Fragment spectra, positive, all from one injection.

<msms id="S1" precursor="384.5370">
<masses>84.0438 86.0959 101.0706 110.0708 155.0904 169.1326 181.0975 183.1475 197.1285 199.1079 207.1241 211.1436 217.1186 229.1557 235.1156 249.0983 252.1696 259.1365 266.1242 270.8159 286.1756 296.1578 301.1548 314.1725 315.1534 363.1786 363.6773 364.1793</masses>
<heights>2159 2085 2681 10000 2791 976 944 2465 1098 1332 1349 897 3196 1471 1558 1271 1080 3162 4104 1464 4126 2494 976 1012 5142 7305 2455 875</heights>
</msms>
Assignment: By mass alone: 101.0706 C4H9N2O+, 86.0959 C5H12N+, 84.0438 C4H6NO+. Often a marker: 86.0959 (leucine or isoleucine immonium), 84.0438 (glutamate or glutamine fragment); isomers are possible. Observed at 2.1 min.

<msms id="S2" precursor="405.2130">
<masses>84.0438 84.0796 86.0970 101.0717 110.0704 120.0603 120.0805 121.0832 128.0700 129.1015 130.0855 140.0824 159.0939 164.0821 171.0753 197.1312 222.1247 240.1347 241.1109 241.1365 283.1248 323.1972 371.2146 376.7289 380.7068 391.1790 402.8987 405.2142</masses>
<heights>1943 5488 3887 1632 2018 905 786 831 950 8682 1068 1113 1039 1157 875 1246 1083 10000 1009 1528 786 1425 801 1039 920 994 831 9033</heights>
<annotation>"C4H6NO+" "C5H10N+" "C5H12N+" "C4H9N2O+" "C5H8N3+" "" "" "" "C6H10NO2+" "C6H13N2O+" "C6H12NO2+" "" "" "C8H10N3O+" "C7H11N2O3+" "C15H17+" "" "" "" "" "" "C17H27N2O4+" "" "" "" "" "" "precursor"</annotation>
</msms>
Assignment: Tentative composition C20H29N4O5+. This scan alone may not settle the call. Observed at 2.1 min.

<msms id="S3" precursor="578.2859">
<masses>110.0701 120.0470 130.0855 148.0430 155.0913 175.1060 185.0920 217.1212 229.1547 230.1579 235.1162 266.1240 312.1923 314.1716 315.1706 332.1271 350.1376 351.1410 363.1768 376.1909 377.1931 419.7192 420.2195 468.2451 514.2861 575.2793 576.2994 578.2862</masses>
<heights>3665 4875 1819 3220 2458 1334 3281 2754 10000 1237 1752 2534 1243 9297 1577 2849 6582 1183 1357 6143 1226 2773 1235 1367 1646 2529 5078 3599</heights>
<annotation>"C5H8N3+" "C4H10NOS+" "C6H12NO2+" "C5H10NO2S+" "C6H11N4O+" "" "C8H13N2O3+" "C14H17O2+" "C11H21N2O3+" "" "C10H19O6+" "" "" "" "" "C13H22N3O5S+" "C13H24N3O6S+" "" "" "" "" "" "" "" "" "" "" "precursor"</annotation>
</msms>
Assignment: C24H44N5O9S+; most likely C24H43N5O9S as [M+H]+. No structure assigned. Observed at 2.1 min.
Candidates for C24H43N5O9S [M+H]+, with the chance of each: 7% CC(C)CC(NC(=O)C1CCCN1C(=O)C(CCS(C)=O)NC(=O)C(NC(=O)C(N)C(C)O)C(C)O)C(=O)O (in silico); 3% CCC(C)C(NC(=O)C1CCCN1C(=O)C(CCS(C)=O)NC(=O)C(NC(=O)C(N)C(C)O)C(C)O)C(=O)O (in silico); 90% something else

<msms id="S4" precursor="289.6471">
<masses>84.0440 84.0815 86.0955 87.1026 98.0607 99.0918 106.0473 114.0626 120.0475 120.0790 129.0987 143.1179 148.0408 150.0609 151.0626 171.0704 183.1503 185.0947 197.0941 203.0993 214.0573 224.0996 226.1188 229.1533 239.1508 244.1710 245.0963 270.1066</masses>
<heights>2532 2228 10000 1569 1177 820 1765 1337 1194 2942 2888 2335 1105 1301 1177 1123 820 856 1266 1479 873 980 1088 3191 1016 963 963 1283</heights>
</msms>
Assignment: By mass alone: 86.0955 C5H12N+, 84.0815 C5H10N+, 84.0440 C4H6NO+. Often a marker: 86.0955 (leucine or isoleucine immonium), 84.0815 (lysine or pipecolate immonium), 84.0440 (glutamate or glutamine fragment); isomers are possible. Observed at 2.2 min.

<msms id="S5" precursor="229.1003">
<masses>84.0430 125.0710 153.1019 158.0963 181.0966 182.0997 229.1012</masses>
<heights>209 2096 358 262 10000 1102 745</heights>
<annotation>"" "C6H9N2O+" "" "" "C9H13N2O2+" "" "precursor"</annotation>
</msms>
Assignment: Tentatively cyclo(methionylpropyl), CSCCC1NC(=O)C2CCCN2C1=O or a related isomer (C10H16N2O2S, [M+H]+). Observed at 2.2 min.
Candidates for C10H16N2O2S [M+H]+, with the chance of each: 60% cyclo(methionylpropyl), CSCCC1NC(=O)C2CCCN2C1=O; 40% something else

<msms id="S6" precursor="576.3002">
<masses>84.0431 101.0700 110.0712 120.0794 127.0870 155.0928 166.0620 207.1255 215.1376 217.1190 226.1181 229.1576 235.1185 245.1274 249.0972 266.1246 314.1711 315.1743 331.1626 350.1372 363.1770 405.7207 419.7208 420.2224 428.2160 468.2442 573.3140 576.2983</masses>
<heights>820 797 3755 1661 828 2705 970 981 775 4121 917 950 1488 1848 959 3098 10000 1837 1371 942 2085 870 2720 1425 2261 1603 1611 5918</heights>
<annotation>"" "C4H9N2O+" "C5H8N3+" "" "C6H11N2O+" "C6H11N4O+" "" "" "C10H19N2O3+" "C9H17N2O4+" "C10H16N3O3+" "C16H21O+" "" "C14H17N2O2+" "" "" "C14H24N3O5+" "" "" "" "" "" "" "C20H30N5O5+" "" "" "" "precursor"</annotation>
</msms>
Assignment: Tentative composition C28H42N5O8+. This scan alone may not settle the call. Observed at 2.2 min.

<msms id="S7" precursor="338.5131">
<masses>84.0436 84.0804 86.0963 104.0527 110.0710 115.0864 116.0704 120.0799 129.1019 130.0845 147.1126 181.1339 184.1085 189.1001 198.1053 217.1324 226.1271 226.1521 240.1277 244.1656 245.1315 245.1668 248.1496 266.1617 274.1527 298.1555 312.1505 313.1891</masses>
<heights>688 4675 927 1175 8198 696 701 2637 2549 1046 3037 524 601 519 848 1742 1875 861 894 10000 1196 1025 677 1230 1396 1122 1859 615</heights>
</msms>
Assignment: By mass alone: 116.0704 C5H10NO2+, 115.0864 C5H11N2O+, 86.0963 C5H12N+, 84.0804 C5H10N+, 84.0436 C4H6NO+. Often a marker: 84.0804 (lysine or pipecolate immonium); isomers are possible. Observed at 2.2 min.

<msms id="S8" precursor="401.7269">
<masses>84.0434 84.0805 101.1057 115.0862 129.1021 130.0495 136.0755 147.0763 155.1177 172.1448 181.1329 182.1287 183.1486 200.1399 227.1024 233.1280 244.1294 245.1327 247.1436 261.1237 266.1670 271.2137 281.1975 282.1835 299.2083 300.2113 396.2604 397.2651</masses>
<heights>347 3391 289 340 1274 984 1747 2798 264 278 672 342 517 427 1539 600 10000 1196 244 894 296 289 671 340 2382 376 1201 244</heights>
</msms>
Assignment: By mass alone: 130.0495 C5H8NO3+, 84.0805 C5H10N+. Often a marker: 84.0805 (lysine or pipecolate immonium); isomers are possible. Observed at 2.2 min.

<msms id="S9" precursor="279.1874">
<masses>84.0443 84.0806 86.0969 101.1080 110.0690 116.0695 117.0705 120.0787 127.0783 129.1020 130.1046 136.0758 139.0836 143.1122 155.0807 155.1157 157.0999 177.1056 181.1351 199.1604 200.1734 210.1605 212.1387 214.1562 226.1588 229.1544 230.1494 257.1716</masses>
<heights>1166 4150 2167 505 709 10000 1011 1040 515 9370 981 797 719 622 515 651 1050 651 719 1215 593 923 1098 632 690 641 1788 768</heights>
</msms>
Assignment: Tentative composition C19H23N2+. This scan alone may not settle the call. Some main peaks are unassigned, so the spectrum may be mixed. Observed at 2.2 min.

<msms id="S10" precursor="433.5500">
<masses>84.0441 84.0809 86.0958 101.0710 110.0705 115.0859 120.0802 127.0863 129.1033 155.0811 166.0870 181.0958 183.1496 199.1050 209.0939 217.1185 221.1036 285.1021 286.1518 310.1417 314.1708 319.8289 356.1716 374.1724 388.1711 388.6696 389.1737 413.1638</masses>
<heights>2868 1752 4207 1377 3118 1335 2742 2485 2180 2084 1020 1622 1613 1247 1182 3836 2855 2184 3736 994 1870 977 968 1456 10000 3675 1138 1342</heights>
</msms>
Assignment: By mass alone: 166.0870 C9H12NO2+, 115.0859 C5H11N2O+, 101.0710 C4H9N2O+, 86.0958 C5H12N+, 84.0809 C5H10N+, 84.0441 C4H6NO+. Often a marker: 86.0958 (leucine or isoleucine immonium), 84.0809 (lysine or pipecolate immonium), 84.0441 (glutamate or glutamine fragment); isomers are possible. Observed at 2.2 min.

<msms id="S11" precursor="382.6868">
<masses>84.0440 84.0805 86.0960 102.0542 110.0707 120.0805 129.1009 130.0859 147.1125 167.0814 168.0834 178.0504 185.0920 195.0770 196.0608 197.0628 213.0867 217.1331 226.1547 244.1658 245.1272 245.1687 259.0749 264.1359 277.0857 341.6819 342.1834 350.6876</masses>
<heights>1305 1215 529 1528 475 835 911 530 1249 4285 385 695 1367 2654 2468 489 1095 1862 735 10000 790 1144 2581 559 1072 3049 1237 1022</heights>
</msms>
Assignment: By mass alone: 102.0542 C4H8NO2+, 86.0960 C5H12N+, 84.0805 C5H10N+, 84.0440 C4H6NO+. Observed at 2.2 min.

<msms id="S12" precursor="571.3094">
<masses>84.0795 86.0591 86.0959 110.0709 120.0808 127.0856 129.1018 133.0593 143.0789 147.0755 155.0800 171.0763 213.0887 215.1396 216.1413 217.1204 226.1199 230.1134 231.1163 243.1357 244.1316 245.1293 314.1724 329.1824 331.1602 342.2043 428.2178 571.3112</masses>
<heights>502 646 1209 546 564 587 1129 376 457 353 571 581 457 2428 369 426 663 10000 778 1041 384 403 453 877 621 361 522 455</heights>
<annotation>"C5H10N+" "C4H8NO+" "C5H12N+" "C5H8N3+" "" "C6H11N2O+" "C6H13N2O+" "" "" "" "" "C7H11N2O3+" "" "C10H19N2O3+" "" "" "" "C9H16N3O4+" "" "" "" "C14H17N2O2+" "" "" "C13H23N4O6+" "" "C23H30N3O5+" "precursor"</annotation>
</msms>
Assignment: Tentative composition C25H43N6O9+. Observed at 2.2 min.
Candidates for C25H42N6O9 [M+H]+, with the chance of each: 29% CCC(C)C(NC(=O)C(N)CCC(=O)O)C(=O)NC(C(=O)N1CCCC1C(=O)NC(CC(N)=O)C(=O)O)C(C)C; 71% something else

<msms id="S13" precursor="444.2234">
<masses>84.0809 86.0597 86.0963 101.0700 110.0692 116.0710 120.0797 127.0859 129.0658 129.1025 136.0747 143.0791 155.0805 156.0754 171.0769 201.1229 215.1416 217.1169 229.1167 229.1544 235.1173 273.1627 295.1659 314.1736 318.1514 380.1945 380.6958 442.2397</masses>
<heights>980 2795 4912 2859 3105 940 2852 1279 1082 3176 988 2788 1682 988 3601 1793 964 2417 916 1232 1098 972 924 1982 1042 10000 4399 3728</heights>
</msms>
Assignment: By mass alone: 129.1025 C6H13N2O+, 116.0710 C5H10NO2+, 101.0700 C4H9N2O+, 86.0963 C5H12N+, 86.0597 C4H8NO+, 84.0809 C5H10N+. Often a marker: 86.0963 (leucine or isoleucine immonium); isomers are possible. Observed at 2.3 min.

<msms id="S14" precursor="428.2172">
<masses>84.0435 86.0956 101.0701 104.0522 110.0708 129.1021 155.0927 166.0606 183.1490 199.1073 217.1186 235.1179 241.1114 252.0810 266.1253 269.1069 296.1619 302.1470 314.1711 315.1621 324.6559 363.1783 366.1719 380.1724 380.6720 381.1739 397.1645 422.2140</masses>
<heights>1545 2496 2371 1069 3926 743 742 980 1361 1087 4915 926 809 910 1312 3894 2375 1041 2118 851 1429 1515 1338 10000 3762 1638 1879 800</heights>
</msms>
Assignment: By mass alone: 101.0701 C4H9N2O+, 86.0956 C5H12N+. Often a marker: 86.0956 (leucine or isoleucine immonium); isomers are possible. Observed at 2.3 min.

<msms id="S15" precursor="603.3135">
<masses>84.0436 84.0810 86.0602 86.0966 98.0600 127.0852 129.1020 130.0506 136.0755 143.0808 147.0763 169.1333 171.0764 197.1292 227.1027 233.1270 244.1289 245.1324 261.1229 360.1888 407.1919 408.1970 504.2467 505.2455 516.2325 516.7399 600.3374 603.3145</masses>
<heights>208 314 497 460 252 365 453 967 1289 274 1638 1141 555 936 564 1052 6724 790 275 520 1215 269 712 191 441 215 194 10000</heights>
<annotation>"" "C5H10N+" "C4H8NO+" "C5H12N+" "" "C6H11N2O+" "C6H13N2O+" "C5H8NO3+" "C8H10NO+" "C6H11N2O2+" "C5H11N2O3+" "C9H17N2O+" "C7H11N2O3+" "C10H17N2O2+" "" "C13H17N2O2+" "C10H18N3O4+" "" "C14H17N2O3+" "" "C19H27N4O6+" "" "" "" "C26H34N3O8+" "" "" ""</annotation>
</msms>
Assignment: Likely CC(C)C(N)C(=O)N1CCCC1C(=O)NC(Cc1ccc(O)cc1)C(=O)N1CCCC1C(=O)NC(CCC(N)=O)C(=O)O or a close isomer (C29H42N6O8, [M+H]+). Observed at 2.3 min.
Candidates for C29H42N6O8 [M+H]+, with the chance of each: 75% CC(C)C(N)C(=O)N1CCCC1C(=O)NC(Cc1ccc(O)cc1)C(=O)N1CCCC1C(=O)NC(CCC(N)=O)C(=O)O; 25% something else

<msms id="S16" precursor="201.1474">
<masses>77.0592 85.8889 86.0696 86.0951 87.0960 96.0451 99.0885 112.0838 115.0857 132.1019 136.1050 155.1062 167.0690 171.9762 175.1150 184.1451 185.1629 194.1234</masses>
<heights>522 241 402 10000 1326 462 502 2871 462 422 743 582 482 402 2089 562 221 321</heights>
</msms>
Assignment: By mass alone: 77.0592 C3H9O2+. Observed at 2.3 min.

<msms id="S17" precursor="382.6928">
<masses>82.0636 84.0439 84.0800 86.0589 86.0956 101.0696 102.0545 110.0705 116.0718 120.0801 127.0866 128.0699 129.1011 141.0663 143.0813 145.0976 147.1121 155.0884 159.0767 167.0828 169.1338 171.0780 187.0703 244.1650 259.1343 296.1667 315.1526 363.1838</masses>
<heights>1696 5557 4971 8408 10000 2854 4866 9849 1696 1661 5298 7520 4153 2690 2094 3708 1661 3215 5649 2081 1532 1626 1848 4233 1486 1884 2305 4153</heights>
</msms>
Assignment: By mass alone: 169.1338 C9H17N2O+, 102.0545 C4H8NO2+, 101.0696 C4H9N2O+, 86.0956 C5H12N+, 86.0589 C4H8NO+, 84.0800 C5H10N+, 84.0439 C4H6NO+. Often a marker: 86.0956 (leucine or isoleucine immonium), 84.0800 (lysine or pipecolate immonium), 84.0439 (glutamate or glutamine fragment); isomers are possible. Observed at 2.3 min.

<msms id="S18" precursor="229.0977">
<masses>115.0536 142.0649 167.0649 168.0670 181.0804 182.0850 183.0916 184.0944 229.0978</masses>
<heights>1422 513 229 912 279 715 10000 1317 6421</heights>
<annotation>"C9H7+" "C10H8N+" "" "" "" "" "C12H11N2+" "" "precursor"</annotation>
</msms>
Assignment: [M+H]+ of C13H12N2O2, probably CC1=NC(C(=O)O)Cc2c1[nH]c1ccccc21. Observed at 2.3 min.
Candidates for C13H12N2O2 [M+H]+, with the chance of each: 72% CC1=NC(C(=O)O)Cc2c1[nH]c1ccccc21; 28% something else

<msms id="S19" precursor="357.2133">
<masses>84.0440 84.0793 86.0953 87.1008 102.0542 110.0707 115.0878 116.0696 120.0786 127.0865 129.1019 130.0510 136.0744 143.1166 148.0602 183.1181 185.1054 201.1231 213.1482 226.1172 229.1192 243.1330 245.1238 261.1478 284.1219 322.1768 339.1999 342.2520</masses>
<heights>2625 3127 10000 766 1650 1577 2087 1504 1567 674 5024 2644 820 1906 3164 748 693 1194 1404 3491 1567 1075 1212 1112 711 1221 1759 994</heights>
<annotation>"C4H6NO+" "C5H10N+" "C5H12N+" "" "C4H8NO2+" "C5H8N3+" "" "C5H10NO2+" "" "C6H11N2O+" "C6H13N2O+" "C8H6N2+•" "C8H10NO+" "C7H15N2O+" "C5H10NO4+" "" "C12H13N2+" "C9H17N2O3+" "C12H21O3+" "C10H16N3O3+" "C10H17N2O4+" "C11H19N2O4+" "C9H17N4O4+" "C14H19N3O2+•" "C12H18N3O5+" "C16H24N3O4+" "C16H27N4O4+" ""</annotation>
</msms>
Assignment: C16H29N4O5+; most likely C16H28N4O5 as [M+H]+. No structure assigned. Observed at 2.3 min.

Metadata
Species named by the depositors: Homo sapiens
MS platform: maXis
Sample metadata: material: culture supernatant; medium: reinforced clostridial medium; strain: Capnocytophaga ochracea F0287; method: C18 reverse phase, positive ESI, maXis Impact HD; extract: SPE, 100% methanol elution; setting: aerobic
Dataset: HMP cultures full set
